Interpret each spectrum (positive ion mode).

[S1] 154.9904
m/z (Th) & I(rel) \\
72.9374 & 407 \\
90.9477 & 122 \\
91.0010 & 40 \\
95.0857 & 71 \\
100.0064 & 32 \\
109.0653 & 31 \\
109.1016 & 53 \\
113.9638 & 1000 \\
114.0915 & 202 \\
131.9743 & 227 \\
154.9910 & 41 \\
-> Probably not a sample metabolite as such: iron adduct ion, FeC4H7N2O+. It comes off at 9.2 min.

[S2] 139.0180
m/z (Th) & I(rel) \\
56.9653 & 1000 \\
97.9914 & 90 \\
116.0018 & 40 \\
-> Probably not a sample metabolite as such: calcium adduct ion, CaC4H7N2O+. A better scan would help confirm this. It comes off at 9.2 min.

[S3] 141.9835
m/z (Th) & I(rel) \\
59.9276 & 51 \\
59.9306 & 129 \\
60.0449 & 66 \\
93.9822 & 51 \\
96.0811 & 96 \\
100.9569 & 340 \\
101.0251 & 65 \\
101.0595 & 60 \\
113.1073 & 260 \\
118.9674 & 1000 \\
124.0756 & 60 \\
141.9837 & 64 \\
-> No formula scored well. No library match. It comes off at 9.2 min.

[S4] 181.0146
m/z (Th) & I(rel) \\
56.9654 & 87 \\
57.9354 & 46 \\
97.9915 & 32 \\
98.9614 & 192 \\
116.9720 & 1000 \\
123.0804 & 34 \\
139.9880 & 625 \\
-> Likely inorganic or metal-containing ion. It comes off at 9.5 min.

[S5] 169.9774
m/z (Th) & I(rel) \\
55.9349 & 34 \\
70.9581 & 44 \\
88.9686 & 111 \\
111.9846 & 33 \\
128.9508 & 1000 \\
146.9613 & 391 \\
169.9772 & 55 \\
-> Likely inorganic or metal-containing ion. It comes off at 9.5 min.

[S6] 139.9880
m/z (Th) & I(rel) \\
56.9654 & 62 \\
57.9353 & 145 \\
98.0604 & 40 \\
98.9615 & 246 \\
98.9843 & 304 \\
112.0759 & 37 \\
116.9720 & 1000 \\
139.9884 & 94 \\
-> Likely inorganic or metal-containing ion. It comes off at 9.6 min.

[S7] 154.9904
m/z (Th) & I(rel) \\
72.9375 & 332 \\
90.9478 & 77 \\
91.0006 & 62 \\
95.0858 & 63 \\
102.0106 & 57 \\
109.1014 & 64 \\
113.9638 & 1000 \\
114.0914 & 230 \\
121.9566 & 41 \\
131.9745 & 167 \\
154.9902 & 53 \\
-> Probably not a sample metabolite as such: iron adduct ion, FeC4H7N2O+. It comes off at 9.9 min.

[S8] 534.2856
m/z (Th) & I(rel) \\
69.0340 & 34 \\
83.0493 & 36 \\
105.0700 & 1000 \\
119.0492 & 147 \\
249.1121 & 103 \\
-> Ranked ion formulas (unconfirmed): C32H40NO6+ (100% of fragment height); C24H44N3O8S+ (100% of fragment height). Assuming C32H40NO6+: fragments: 249.1121 C14H17O4+, 119.0492 C8H7O+, 105.0700 C8H9+. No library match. It comes off at 10.0 min.

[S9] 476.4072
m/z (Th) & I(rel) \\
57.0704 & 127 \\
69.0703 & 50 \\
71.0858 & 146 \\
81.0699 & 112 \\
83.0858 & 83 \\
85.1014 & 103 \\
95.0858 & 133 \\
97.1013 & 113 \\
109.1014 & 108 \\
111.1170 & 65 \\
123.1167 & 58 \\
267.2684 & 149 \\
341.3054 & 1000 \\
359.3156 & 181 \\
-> No formula scored well. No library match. It comes off at 10.1 min.

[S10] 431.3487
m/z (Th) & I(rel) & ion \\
57.0704 & 241 & C4H9+ \\
67.0547 & 57 & C5H7+ \\
69.0703 & 82 & C5H9+ \\
71.0860 & 278 & C5H11+ \\
73.0400 & 52 & C2H5N2O+ \\
81.0701 & 177 & C6H9+ \\
83.0857 & 125 & C6H11+ \\
85.1014 & 197 & C6H13+ \\
95.0857 & 277 & C7H11+ \\
97.1013 & 167 & C7H13+ \\
109.1013 & 137 & C8H13+ \\
123.1169 & 88 & C9H15+ \\
267.2686 & 191 & C18H35O+ \\
341.3055 & 1000 & C21H41O3+ (C2H6N2O2 lost) \\
-> Ion formula probably C23H47N2O5+. Another ion of the same compound would help confirm this. It comes off at 10.1 min.

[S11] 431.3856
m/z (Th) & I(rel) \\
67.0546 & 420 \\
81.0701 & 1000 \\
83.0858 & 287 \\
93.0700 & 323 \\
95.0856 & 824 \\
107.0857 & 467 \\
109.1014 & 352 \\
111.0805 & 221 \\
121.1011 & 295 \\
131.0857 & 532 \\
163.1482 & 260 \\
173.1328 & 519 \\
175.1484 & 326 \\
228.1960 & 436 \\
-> Ranked ion formulas (unconfirmed): C24H51N2O4+ (100% of fragment height). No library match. It comes off at 10.2 min.

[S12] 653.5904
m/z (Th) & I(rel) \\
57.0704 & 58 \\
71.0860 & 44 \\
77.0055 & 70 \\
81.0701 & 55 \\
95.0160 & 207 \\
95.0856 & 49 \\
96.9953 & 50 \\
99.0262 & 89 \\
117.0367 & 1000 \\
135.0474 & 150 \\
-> Ranked ion formulas (unconfirmed): C41H81O3S+ (97% of fragment height). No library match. It comes off at 10.4 min.

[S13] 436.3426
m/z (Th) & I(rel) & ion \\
57.0704 & 132 & C4H9+ \\
71.0859 & 192 & C5H11+ \\
149.0235 & 1000 & C8H5O3+ \\
167.0341 & 206 & C8H7O4+ \\
-> Likely formula C26H42O4 ([M+NH4]+, ion C26H46NO4+). Likely class: Benzene and substituted derivatives. It comes off at 10.7 min.
Possible structures for C26H42O4 [M+NH4]+ (probability): 0.11 Dinonyl phthalate, CCCCCCCCCOC(=O)c1ccccc1C(=O)OCCCCCCCCC; 0.05 Octyl decyl phthalate, CCCCCCCCCCOC(=O)c1ccccc1C(=O)OCCCCCCCC; 0.04 1-O-heptyl 2-O-undecyl benzene-1,2-dicarboxylate, CCCCCCCCCCCOC(=O)c1ccccc1C(=O)OCCCCCCC; 0.03 bis(2-ethylheptyl) benzene-1,2-dicarboxylate, CCCCCC(CC)COC(=O)c1ccccc1C(=O)OCC(CC)CCCCC; 0.77 other

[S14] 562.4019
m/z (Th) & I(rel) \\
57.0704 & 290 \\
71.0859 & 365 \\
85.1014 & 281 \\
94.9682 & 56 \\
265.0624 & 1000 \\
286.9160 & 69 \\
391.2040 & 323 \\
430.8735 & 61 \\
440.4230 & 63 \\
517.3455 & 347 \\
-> Ranked ion formulas (unconfirmed): C33H57NO4P+ (89% of fragment height). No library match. It comes off at 11.1 min.

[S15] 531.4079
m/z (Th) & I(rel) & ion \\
55.0184 & 33 &  \\
57.0704 & 297 & C4H9+ \\
69.0703 & 70 & C5H9+ \\
71.0859 & 222 & C5H11+ \\
73.0288 & 193 & C3H5O2+ \\
77.0058 & 65 & C2H5OS+ \\
83.0857 & 46 & C6H11+ \\
85.1014 & 142 & C6H13+ \\
97.1012 & 80 & C7H13+ \\
105.0006 & 1000 & C3H5O2S+ \\
111.1170 & 60 & C8H15+ \\
123.0113 & 43 & C3H7O3S+ \\
345.2098 & 54 & C18H33O4S+ \\
-> [M+H]+ of C30H58O5S; probably CCCCCCCCCCCCOC(=O)CCSCCC(=O)OCCCCCCC(O)CCCCC or a near isomer. Likely class: Carboxylic acids and derivatives. It comes off at 11.1 min.
Possible structures for C30H58O5S [M+H]+ (probability): 0.30 Didodecyl 3,3'-sulphinylbispropionate, CCCCCCCCCCCCOC(=O)CC[S+]([O-])CCC(=O)OCCCCCCCCCCCC; 0.05 CCCCCCCCCCCCOC(=O)CCSCCC(=O)OCCCCCCC(O)CCCCC; 0.04 CCCCCCCCCCCCOC(=O)CCSCC(O)C(=O)OCCCCCCCCCCCC; 0.03 CC(C)CCCCCCCCCOC(=O)CC[S+]([O-])CCC(=O)OCCCCCCCCCC(C)C (in silico); 0.03 CCCCCCCCCCCCOC(=O)CCSCCC(=O)OCCCCCCCCCCCCO (in silico); 0.55 other

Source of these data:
Organism: Mus musculus
Acquired on: Q Exactive
Preparation in this study: Microflow LC on a Q Exactive.
Study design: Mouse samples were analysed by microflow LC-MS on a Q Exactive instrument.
Run details: method: microflow LC, Q Exactive
Project: 07192021 samples QE data
